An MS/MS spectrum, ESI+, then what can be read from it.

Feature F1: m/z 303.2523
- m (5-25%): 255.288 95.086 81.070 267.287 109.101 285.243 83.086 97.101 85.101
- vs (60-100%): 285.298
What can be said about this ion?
Tentative composition C17H35O4+. This scan alone may not settle the call. Some main peaks are unassigned, so the spectrum may be mixed. It comes off at 10.0 min.

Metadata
Organism or sample type: Pseudo-nitzschia hasleana
Mass spectrometer: Q-Exactive
Preparation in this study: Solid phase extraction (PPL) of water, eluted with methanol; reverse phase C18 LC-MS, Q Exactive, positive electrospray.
Extract: unfiltered
Material: culture dissolved organic matter
Dataset: Pseudonitzschia Metabolomes
Repository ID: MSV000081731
